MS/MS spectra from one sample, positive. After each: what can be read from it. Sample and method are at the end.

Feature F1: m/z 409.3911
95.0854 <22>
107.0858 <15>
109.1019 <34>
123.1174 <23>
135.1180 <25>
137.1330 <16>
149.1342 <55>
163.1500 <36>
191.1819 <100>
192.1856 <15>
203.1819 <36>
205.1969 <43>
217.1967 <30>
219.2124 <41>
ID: Small ions: 137.1330 C10H17+, 135.1180 C10H15+, 123.1174 C9H15+, 109.1019 C8H13+, 107.0858 C8H11+. Retention 16.6 min.

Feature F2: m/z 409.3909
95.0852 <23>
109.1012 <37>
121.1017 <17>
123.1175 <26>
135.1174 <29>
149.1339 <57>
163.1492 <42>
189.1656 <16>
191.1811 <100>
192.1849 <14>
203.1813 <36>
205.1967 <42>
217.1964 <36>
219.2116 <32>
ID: Small ions: 163.1492 C12H19+, 149.1339 C11H17+, 135.1174 C10H15+, 123.1175 C9H15+, 121.1017 C9H13+. Retention 16.5 min.

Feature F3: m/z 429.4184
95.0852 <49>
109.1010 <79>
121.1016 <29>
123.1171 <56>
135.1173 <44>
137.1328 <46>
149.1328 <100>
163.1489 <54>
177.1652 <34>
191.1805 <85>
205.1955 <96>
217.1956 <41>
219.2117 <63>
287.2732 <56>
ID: Ranked ion formulas (unconfirmed): C29H53N2+ (94% of fragment height). Small ions: 163.1489 C12H19+, 149.1328 C11H17+, 137.1328 C10H17+, 135.1173 C10H15+, 123.1171 C9H15+, 121.1016 C9H13+. Retention 16.5 min.

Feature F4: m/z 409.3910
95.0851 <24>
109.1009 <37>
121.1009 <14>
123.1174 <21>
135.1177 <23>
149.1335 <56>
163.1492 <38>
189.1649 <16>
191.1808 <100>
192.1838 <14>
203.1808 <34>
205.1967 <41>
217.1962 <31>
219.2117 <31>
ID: Small ions: 163.1492 C12H19+, 149.1335 C11H17+, 135.1177 C10H15+, 123.1174 C9H15+. Retention 16.5 min.

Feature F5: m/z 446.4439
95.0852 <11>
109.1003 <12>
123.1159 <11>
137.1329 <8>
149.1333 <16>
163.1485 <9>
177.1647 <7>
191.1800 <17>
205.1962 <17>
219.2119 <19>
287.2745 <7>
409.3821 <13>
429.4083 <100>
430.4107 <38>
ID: Small ions: 163.1485 C12H19+, 149.1333 C11H17+, 137.1329 C10H17+. Retention 16.5 min.

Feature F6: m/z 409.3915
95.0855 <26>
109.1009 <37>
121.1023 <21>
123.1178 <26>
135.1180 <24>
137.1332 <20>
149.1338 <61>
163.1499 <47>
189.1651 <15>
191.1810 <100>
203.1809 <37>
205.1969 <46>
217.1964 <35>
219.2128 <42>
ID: Small ions: 149.1338 C11H17+, 137.1332 C10H17+, 135.1180 C10H15+, 123.1178 C9H15+, 121.1023 C9H13+. Retention 16.7 min.

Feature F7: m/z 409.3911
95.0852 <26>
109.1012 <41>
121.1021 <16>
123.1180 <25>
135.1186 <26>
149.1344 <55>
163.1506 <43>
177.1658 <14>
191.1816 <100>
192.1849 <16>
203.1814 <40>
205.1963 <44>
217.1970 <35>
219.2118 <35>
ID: Small ions: 123.1180 C9H15+, 121.1021 C9H13+. Retention 16.6 min.

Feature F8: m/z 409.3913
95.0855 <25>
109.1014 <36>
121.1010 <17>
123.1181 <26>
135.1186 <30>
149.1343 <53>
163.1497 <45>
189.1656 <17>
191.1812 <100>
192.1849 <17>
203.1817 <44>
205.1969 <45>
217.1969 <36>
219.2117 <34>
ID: Small ions: 163.1497 C12H19+, 123.1181 C9H15+. Retention 16.6 min.

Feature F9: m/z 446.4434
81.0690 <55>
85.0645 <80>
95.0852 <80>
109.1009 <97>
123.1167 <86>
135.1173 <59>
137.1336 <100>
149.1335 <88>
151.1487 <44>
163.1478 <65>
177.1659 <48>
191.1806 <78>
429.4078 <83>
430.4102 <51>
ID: Small ions: 151.1487 C11H19+, 149.1335 C11H17+, 137.1336 C10H17+, 135.1173 C10H15+. Retention 16.5 min.

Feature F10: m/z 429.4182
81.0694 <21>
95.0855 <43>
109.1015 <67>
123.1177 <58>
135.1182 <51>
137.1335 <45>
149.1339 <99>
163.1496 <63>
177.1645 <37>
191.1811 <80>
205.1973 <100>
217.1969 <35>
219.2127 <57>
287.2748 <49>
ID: Small ions: 163.1496 C12H19+, 149.1339 C11H17+, 137.1335 C10H17+, 135.1182 C10H15+, 123.1177 C9H15+, 109.1015 C8H13+. Retention 16.6 min.

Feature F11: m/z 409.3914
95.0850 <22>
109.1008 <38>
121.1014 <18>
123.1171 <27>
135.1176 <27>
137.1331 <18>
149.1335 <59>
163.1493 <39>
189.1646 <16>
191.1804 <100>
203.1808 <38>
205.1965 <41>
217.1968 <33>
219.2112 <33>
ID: Small ions: 163.1493 C12H19+, 149.1335 C11H17+, 137.1331 C10H17+, 135.1176 C10H15+, 123.1171 C9H15+. Retention 16.5 min.

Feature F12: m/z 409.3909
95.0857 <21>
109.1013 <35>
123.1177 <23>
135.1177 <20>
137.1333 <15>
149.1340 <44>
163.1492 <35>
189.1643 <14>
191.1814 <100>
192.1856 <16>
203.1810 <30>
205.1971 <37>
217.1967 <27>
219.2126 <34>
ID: Small ions: 163.1492 C12H19+, 149.1340 C11H17+, 137.1333 C10H17+, 135.1177 C10H15+, 123.1177 C9H15+. Retention 16.6 min.

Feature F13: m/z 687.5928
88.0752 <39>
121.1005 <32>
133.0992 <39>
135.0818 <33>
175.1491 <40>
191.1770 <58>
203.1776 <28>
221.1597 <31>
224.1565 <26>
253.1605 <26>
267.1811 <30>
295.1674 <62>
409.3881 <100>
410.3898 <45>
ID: Best ion formula, uncertain: C44H79O5+. Estimated probability 0.58. Retention 16.4 min.
Annotated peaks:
m/z 121.1005 C9H13+
m/z 133.0992 C10H13+
m/z 135.0818 C9H11O+
m/z 175.1491 C13H19+
m/z 191.1770 C14H23+
m/z 203.1776 C15H23+
m/z 253.1605 C18H21O+
m/z 295.1674 C20H23O2+

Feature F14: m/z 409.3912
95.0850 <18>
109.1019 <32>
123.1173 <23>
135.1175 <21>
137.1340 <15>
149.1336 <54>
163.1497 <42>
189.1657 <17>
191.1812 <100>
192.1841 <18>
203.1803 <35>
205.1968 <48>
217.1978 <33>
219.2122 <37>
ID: Small ions: 163.1497 C12H19+, 149.1336 C11H17+, 137.1340 C10H17+, 135.1175 C10H15+, 123.1173 C9H15+, 109.1019 C8H13+. Retention 16.6 min.

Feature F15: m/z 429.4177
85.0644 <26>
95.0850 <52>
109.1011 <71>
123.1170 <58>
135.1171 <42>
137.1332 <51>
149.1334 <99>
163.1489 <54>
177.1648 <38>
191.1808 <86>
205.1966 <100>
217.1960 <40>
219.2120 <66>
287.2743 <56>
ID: Ranked ion formulas (unconfirmed): C29H53N2+ (93% of fragment height). Small ions: 163.1489 C12H19+, 149.1334 C11H17+, 137.1332 C10H17+, 135.1171 C10H15+. Retention 16.5 min.

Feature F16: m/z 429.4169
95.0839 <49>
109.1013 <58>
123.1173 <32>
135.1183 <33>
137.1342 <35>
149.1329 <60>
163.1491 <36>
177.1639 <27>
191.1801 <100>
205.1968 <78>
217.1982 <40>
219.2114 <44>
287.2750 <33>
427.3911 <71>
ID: Small ions: 163.1491 C12H19+, 149.1329 C11H17+, 135.1183 C10H15+, 123.1173 C9H15+. Retention 16.5 min.

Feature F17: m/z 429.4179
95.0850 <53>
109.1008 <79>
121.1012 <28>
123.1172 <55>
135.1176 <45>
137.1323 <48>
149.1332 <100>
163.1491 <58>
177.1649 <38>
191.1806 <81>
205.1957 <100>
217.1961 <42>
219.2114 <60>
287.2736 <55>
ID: Ranked ion formulas (unconfirmed): C29H53N2+ (97% of fragment height). Small ions: 163.1491 C12H19+, 149.1332 C11H17+, 135.1176 C10H15+, 123.1172 C9H15+. Retention 16.5 min.

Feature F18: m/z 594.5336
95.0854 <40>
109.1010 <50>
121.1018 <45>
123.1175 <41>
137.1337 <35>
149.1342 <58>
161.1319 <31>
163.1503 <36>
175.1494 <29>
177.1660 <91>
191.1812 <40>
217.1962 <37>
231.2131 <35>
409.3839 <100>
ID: Small ions: 137.1337 C10H17+, 123.1175 C9H15+, 121.1018 C9H13+. Retention 16.7 min.

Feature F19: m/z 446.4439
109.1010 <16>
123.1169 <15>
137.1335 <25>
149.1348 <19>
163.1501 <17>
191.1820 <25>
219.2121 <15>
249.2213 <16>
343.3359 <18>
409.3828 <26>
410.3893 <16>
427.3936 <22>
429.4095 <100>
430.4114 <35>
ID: Small ions: 137.1335 C10H17+. Retention 16.7 min.

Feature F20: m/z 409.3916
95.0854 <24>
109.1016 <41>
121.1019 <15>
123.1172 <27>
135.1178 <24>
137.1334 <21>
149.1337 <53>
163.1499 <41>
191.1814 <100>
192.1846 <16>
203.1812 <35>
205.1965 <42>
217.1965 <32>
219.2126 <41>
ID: Small ions: 149.1337 C11H17+, 137.1334 C10H17+, 135.1178 C10H15+, 123.1172 C9H15+, 121.1019 C9H13+, 109.1016 C8H13+. Retention 16.7 min.

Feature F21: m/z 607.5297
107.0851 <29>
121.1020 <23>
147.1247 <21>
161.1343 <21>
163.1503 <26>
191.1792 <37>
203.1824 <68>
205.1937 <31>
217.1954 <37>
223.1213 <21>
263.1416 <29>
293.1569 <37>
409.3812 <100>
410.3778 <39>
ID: Small ions: 147.1247 C5H15N4O+, 121.1020 C9H13+. Retention 16.6 min.

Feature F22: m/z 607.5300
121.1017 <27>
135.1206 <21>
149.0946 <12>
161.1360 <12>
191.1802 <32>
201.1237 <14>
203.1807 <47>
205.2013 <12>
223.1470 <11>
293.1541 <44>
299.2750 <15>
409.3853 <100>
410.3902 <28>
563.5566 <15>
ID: Best ion formula, uncertain: C38H71O5+. Retention 16.6 min.

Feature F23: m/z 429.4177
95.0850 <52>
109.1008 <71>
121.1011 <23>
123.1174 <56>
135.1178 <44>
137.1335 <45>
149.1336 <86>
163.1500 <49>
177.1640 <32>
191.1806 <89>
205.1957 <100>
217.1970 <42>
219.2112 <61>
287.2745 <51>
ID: Ranked ion formulas (unconfirmed): C29H53N2+ (84% of fragment height). Small ions: 149.1336 C11H17+, 137.1335 C10H17+, 135.1178 C10H15+, 123.1174 C9H15+. Retention 16.5 min.

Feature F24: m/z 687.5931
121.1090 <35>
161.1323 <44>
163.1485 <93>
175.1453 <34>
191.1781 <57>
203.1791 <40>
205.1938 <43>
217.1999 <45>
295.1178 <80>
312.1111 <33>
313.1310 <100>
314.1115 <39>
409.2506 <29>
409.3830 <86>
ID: Small ions: 163.1485 C12H19+. Retention 16.7 min.

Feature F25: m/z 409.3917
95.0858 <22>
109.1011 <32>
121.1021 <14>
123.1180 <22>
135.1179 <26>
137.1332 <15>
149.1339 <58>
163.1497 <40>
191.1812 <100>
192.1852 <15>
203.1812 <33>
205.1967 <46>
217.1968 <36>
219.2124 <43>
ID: Small ions: 163.1497 C12H19+, 149.1339 C11H17+, 137.1332 C10H17+, 135.1179 C10H15+, 123.1180 C9H15+, 121.1021 C9H13+, 95.0858 C7H11+. Retention 16.7 min.

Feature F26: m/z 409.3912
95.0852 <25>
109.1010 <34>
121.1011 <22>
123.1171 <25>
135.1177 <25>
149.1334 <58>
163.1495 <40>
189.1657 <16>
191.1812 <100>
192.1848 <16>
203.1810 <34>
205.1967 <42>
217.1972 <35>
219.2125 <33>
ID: Small ions: 163.1495 C12H19+, 149.1334 C11H17+, 135.1177 C10H15+, 123.1171 C9H15+. Retention 16.4 min.

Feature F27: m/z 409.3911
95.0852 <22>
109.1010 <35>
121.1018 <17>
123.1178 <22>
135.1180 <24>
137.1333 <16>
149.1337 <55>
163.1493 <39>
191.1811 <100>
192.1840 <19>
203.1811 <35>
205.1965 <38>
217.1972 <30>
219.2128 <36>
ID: Small ions: 163.1493 C12H19+, 149.1337 C11H17+, 137.1333 C10H17+, 135.1180 C10H15+, 123.1178 C9H15+, 121.1018 C9H13+. Retention 16.6 min.

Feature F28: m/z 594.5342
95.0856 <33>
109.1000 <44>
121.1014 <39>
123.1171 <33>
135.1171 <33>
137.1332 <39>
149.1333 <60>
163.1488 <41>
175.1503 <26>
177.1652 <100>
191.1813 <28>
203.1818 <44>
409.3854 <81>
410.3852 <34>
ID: Small ions: 163.1488 C12H19+, 149.1333 C11H17+, 137.1332 C10H17+, 135.1171 C10H15+, 123.1171 C9H15+, 121.1014 C9H13+. Retention 16.7 min.

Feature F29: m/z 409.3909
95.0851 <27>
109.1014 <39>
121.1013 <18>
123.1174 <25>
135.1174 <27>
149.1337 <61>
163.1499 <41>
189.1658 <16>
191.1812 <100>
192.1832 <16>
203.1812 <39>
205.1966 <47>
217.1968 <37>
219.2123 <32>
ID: Small ions: 149.1337 C11H17+, 135.1174 C10H15+, 123.1174 C9H15+. Retention 16.4 min.

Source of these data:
Species: Euphorbia myrsinites
Mass spectrometer: Maxis II q-TOF
Preparation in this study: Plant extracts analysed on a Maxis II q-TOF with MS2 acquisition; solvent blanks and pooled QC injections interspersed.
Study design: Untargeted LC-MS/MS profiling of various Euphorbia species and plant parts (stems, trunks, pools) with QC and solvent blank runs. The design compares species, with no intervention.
Material: stem
Data set: Various plant parts
Keywords: Euphorbia, LC-MS
